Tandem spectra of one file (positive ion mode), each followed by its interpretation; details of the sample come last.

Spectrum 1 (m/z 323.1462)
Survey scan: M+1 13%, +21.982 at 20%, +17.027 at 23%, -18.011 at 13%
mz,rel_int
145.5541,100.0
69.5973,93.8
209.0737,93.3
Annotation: Best ion formula, uncertain: C15H24NaO6+. Another ion of the same compound would help confirm this. Much of the strong signal is not assigned to this ion. Retention 1627 s. Collision energy 30.

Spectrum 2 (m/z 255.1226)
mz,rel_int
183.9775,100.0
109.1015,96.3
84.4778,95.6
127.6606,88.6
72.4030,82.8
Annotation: Best ion formula, uncertain: C13H19O5+. Another ion of the same compound would help confirm this. Much of the strong signal is not assigned to this ion. The spectrum may be mixed. Retention 1629 s. Collision energy 30.

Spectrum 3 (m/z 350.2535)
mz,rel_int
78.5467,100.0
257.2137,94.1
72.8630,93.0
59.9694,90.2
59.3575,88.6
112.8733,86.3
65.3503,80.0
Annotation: Best ion formula, uncertain: C17H36NO6+. A better scan would help confirm this. Much of the strong signal is not assigned to this ion. The spectrum may be mixed. Retention 1629 s. Collision energy 30.

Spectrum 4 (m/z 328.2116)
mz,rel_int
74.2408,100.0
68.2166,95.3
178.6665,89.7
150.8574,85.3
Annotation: Best ion formula, uncertain: C17H30NO5+. A better scan would help confirm this. Much of the strong signal is not assigned to this ion. The spectrum may be mixed. Retention 1630 s. Collision energy 30.

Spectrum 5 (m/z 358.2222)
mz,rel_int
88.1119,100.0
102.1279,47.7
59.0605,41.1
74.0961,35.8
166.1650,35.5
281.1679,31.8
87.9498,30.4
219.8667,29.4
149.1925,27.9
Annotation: Best ion formula, uncertain: C18H32NO6+. A better scan would help confirm this. Much of the strong signal is not assigned to this ion. The spectrum may be mixed. Retention 1631 s. Collision energy 30.

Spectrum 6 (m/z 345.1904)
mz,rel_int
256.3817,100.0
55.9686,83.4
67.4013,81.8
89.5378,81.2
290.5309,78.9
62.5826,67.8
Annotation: Best ion formula, uncertain: C17H29O7+. Another ion of the same compound would help confirm this. Much of the strong signal is not assigned to this ion. The spectrum may be mixed. Retention 1633 s. Collision energy 30.

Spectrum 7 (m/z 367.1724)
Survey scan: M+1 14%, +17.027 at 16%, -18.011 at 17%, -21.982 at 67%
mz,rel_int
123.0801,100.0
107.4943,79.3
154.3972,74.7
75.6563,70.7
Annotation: Ion formula C17H28NaO7+; adduct and structure open. Another ion of the same compound would help confirm this. Much of the strong signal is not assigned to this ion. Retention 1627 s. Collision energy 30.

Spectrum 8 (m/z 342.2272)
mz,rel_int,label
88.1119,100.0,C5H14N+
102.1274,43.9,C6H16N+
86.6983,33.3,
89.2924,31.2,
162.4111,29.3,
Annotation: Best ion formula, uncertain: C18H32NO5+. A better scan would help confirm this. Estimated probability 0.88. The spectrum may be mixed. Retention 1630 s. Collision energy 30.

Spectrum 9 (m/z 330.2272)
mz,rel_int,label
88.1123,100.0,C5H14N+
74.0960,72.4,C4H12N+
169.0857,58.1,C9H13O3+ (C8H19NO2 lost)
54.9286,57.9,
149.8527,55.7,
187.8836,51.3,
Annotation: Best ion formula, uncertain: C17H32NO5+. Estimated probability 0.88. The spectrum may be mixed. Retention 1630 s. Collision energy 30.

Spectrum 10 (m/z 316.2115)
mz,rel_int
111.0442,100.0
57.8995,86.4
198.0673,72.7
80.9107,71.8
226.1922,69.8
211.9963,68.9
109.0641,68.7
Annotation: Ion formula C16H30NO5+; adduct and structure open. A better scan would help confirm this. Much of the strong signal is not assigned to this ion. The spectrum may be mixed. Retention 1629 s. Collision energy 30.

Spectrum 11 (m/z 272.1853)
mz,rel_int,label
167.1064,100.0,C10H15O2+ (C4H11NO2 lost)
111.0437,75.1,C6H7O2+ (C8H19NO2 lost)
255.1244,64.5,
213.1754,33.0,
Annotation: Best ion formula, uncertain: C14H26NO4+. A better scan would help confirm this. Estimated probability 0.89. The spectrum may be mixed. Retention 1627 s. Collision energy 30.

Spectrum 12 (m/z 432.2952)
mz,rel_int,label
88.1121,100.0,C5H14N+
59.0599,34.8,
74.0964,29.5,C4H12N+
99.0433,28.5,C5H7O2+
415.0726,26.7,
102.1272,23.5,C6H16N+
Annotation: Best ion formula, uncertain: C22H42NO7+. Estimated probability 0.72. The spectrum may be mixed. Retention 1633 s. Collision energy 30.
Chance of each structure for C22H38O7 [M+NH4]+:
Ascorbyl palmitate, CCCCCCCCCCCCCCCC(=O)OCC(O)C1OC(=O)C(O)=C1O 0.14
other 0.86

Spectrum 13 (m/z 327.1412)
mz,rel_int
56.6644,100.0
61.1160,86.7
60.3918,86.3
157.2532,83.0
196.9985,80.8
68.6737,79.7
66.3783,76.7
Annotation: Best ion formula, uncertain: C14H24NaO7+. Another ion of the same compound would help confirm this. Much of the strong signal is not assigned to this ion. The spectrum may be mixed. Retention 1633 s. Collision energy 30.

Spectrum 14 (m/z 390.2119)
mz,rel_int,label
88.1119,100.0,
149.0237,60.1,C8H5O3+
59.0604,56.0,
74.0963,45.9,
169.0847,44.7,C9H13O3+
56.9081,43.7,
196.8517,39.4,
152.9571,39.0,
Annotation: Best ion formula, uncertain: C18H32NO8+. A better scan would help confirm this. Estimated probability 0.80. The spectrum may be mixed. Retention 1630 s. Collision energy 30.

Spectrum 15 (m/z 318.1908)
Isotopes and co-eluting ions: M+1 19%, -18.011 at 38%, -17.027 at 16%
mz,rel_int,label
99.0438,100.0,C5H7O2+
97.0644,93.4,C6H9O+
115.0754,72.7,C6H11O2+
101.0592,59.6,C5H9O2+
113.0595,57.3,C6H9O2+
157.0862,37.4,C8H13O3+ (C7H15NO3 lost)
79.0669,32.8,
189.1487,30.4,C10H21O3+ (C5H7NO3 lost)
270.8177,29.8,
Annotation: Ion C15H28NO6+, likely [M+NH4]+ of C15H24O6; structure open. Estimated probability 0.88. Retention 1632 s. Collision energy 30.

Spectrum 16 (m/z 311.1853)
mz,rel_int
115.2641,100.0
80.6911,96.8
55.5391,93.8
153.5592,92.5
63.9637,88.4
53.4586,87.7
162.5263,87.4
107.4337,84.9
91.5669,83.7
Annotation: Best ion formula, uncertain: C17H27O5+. A better scan would help confirm this. Much of the strong signal is not assigned to this ion. The spectrum may be mixed. Retention 1630 s. Collision energy 30.

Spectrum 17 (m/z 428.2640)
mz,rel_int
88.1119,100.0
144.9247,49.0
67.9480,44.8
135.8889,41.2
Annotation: Best ion formula, uncertain: C22H38NO7+. Much of the strong signal is not assigned to this ion. The spectrum may be mixed. Retention 1632 s. Collision energy 30.

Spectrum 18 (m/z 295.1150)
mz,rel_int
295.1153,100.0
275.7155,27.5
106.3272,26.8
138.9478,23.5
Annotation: Best ion formula, uncertain: C13H20NaO6+. Another ion of the same compound would help confirm this. The spectrum may be mixed. Retention 1629 s. Collision energy 30.

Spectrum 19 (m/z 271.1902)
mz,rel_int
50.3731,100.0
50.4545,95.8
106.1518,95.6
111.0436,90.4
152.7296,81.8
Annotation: Best ion formula, uncertain: C15H27O4+. A better scan would help confirm this. Much of the strong signal is not assigned to this ion. The spectrum may be mixed. Retention 1629 s. Collision energy 30.

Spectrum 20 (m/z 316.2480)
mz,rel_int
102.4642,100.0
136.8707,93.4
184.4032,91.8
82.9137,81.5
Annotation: Best ion formula, uncertain: C17H34NO4+. A better scan would help confirm this. Much of the strong signal is not assigned to this ion. The spectrum may be mixed. Retention 1633 s. Collision energy 30.

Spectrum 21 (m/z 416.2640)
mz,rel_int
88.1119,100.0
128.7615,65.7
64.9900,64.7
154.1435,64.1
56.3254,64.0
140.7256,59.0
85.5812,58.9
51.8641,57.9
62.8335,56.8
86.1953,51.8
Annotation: Best ion formula, uncertain: C21H38NO7+. A better scan would help confirm this. Much of the strong signal is not assigned to this ion. The spectrum may be mixed. Retention 1628 s. Collision energy 30.

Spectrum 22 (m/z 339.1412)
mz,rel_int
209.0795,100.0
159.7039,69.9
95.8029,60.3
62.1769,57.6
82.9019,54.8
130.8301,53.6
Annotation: Ion formula C15H24NaO7+; adduct and structure open. Another ion of the same compound would help confirm this. Much of the strong signal is not assigned to this ion. The spectrum may be mixed. Retention 1627 s. Collision energy 30.

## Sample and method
Organism: Caenorhabditis elegans
MS platform: Thermo Orbitrap ID-X Tribrid
Medium: NGM plates with OP50, 51 mM NaCl
Genotype: wild type
Material: whole worms (day 1 adults)
Time: day 1 adult
Method: positive mode lipidomics, C18
This injection: sample source: C.Elegans tissue
Study: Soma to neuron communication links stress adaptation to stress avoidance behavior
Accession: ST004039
